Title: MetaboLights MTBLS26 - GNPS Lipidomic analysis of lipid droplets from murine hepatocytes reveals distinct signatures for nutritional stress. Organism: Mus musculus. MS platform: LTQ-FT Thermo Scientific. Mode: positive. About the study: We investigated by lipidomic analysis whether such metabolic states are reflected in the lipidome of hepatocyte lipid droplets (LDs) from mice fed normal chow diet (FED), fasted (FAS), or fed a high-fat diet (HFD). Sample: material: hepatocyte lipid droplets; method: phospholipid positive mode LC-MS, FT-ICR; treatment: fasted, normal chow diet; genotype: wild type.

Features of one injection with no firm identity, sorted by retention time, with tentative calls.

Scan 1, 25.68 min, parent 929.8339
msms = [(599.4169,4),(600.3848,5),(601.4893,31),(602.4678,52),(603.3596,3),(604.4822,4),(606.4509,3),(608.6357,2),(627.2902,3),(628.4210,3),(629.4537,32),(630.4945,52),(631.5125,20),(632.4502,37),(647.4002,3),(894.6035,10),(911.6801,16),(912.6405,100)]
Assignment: Ion formula probably C59H110NO6+. What was isolated is the M+1 isotope of that ion.

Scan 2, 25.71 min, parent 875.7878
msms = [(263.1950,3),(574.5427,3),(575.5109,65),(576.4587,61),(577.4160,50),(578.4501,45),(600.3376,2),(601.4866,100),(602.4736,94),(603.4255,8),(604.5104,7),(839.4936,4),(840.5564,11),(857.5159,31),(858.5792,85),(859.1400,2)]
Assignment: Ion formula probably C55H104NO6+. What was isolated is the M+1 isotope of that ion.

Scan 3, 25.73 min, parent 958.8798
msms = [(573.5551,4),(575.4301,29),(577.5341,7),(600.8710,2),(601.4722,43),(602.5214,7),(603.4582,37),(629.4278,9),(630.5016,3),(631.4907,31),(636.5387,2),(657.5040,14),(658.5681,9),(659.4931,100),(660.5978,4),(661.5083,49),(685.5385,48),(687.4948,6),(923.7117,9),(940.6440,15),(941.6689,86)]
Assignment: Ion formula probably C61H116NO6+. Some main peaks are unassigned, so the spectrum may be mixed.

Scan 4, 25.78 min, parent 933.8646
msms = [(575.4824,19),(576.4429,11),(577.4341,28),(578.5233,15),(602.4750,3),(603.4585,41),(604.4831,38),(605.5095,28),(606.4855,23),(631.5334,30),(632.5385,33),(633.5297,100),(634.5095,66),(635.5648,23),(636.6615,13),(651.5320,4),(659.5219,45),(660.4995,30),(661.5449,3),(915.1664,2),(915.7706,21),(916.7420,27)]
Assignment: Ion formula probably C59H114NO6+. What was isolated is the M+1 isotope of that ion.

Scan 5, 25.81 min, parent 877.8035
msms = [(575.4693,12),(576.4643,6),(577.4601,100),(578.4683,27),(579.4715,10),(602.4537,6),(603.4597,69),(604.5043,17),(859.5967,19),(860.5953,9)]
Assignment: Ion formula probably C55H106NO6+. What was isolated is the M+1 isotope of that ion.

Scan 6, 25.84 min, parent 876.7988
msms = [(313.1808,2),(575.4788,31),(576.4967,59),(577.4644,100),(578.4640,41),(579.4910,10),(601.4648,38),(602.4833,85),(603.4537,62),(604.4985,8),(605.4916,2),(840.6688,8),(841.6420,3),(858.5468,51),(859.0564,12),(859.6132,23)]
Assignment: Ion formula probably C55H106NO6+. This scan alone may not settle the call. Some main peaks are unassigned, so the spectrum may be mixed.

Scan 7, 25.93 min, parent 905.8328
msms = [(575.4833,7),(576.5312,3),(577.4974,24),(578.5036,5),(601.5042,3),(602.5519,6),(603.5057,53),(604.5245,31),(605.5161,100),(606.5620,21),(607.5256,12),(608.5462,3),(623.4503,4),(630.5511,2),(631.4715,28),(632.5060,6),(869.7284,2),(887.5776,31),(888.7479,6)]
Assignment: Ion formula probably C57H110NO6+. What was isolated is the M+1 isotope of that ion.

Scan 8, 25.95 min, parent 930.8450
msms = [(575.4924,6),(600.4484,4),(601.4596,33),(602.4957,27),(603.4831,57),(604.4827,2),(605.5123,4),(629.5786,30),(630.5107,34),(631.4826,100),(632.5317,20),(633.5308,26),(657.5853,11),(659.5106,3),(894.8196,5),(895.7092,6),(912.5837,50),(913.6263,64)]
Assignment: Ion formula probably C59H112NO6+. Some main peaks are unassigned, so the spectrum may be mixed.

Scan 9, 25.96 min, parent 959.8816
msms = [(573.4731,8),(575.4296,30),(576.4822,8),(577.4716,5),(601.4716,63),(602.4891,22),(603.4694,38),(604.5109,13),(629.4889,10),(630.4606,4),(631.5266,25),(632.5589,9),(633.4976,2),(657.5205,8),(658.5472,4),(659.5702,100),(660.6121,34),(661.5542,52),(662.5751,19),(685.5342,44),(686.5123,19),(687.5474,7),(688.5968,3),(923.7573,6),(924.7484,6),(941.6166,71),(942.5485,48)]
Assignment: Ion formula probably C61H116NO6+. What was isolated is the M+1 isotope of that ion.

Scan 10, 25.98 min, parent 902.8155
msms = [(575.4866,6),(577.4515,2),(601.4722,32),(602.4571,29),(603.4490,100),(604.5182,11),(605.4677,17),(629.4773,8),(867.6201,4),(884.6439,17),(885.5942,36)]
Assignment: Ion formula probably C57H108NO6+. Some main peaks are unassigned, so the spectrum may be mixed.

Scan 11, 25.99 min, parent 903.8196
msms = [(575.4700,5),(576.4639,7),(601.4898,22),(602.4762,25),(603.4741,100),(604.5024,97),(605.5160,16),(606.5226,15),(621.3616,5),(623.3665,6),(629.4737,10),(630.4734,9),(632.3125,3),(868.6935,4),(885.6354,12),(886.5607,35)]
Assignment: Ion formula probably C57H108NO6+. What was isolated is the M+1 isotope of that ion.

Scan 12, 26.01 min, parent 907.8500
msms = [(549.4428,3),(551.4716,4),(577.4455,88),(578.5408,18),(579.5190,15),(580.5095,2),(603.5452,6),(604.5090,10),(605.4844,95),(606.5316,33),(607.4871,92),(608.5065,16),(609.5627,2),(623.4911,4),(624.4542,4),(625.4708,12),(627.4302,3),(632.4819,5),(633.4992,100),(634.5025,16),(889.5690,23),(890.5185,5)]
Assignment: Ion formula probably C57H112NO6+. What was isolated is the M+1 isotope of that ion.

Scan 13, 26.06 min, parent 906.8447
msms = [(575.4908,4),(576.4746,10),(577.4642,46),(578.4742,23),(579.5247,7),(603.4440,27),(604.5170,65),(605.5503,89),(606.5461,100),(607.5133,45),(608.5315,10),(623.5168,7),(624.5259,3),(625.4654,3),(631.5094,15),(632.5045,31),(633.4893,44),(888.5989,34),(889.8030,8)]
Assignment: Ion formula probably C57H112NO6+. Some main peaks are unassigned, so the spectrum may be mixed.

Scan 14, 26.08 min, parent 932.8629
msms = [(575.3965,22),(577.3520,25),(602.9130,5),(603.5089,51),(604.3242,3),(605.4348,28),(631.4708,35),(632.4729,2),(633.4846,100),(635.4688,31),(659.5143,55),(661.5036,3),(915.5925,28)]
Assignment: Composition C59H114NO6+; not identified further. This scan alone may not settle the call. Some main peaks are unassigned, so the spectrum may be mixed.

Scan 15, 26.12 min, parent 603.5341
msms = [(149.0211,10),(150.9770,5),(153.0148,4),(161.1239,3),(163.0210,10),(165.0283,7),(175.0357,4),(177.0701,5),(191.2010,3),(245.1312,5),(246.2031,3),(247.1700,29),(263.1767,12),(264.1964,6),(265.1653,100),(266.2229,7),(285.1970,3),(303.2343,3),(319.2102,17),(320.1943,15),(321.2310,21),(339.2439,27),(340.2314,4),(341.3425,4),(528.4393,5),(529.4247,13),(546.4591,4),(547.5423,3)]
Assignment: Ion formula probably C39H71O4+. This scan alone may not settle the call. Some main peaks are unassigned, so the spectrum may be mixed.

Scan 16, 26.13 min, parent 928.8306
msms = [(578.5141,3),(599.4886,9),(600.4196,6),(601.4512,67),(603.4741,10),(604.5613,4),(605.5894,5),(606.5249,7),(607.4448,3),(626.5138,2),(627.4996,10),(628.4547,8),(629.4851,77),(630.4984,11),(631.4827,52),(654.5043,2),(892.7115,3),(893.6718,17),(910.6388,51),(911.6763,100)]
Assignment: Ion formula probably C59H110NO6+. This scan alone may not settle the call. Some main peaks are unassigned, so the spectrum may be mixed.

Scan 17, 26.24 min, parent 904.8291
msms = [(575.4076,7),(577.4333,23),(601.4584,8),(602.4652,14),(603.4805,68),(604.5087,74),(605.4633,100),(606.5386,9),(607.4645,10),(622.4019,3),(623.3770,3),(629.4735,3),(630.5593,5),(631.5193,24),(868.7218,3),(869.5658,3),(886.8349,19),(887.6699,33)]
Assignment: Ion formula probably C57H110NO6+. This scan alone may not settle the call. Some main peaks are unassigned, so the spectrum may be mixed.

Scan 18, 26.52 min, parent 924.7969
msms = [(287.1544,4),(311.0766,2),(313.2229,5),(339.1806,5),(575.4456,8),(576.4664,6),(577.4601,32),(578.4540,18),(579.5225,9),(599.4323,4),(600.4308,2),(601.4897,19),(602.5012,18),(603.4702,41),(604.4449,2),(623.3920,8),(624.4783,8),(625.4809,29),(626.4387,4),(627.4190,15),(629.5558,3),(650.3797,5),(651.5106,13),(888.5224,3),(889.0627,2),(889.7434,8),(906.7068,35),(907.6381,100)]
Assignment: Ion formula probably C59H106NO6+. Some main peaks are unassigned, so the spectrum may be mixed.

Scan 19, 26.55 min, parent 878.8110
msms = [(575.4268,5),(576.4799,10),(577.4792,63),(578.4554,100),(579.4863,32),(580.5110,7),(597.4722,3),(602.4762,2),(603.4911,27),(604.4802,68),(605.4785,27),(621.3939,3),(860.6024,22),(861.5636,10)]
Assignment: Ion formula probably C55H108NO6+. This scan alone may not settle the call. Some main peaks are unassigned, so the spectrum may be mixed.
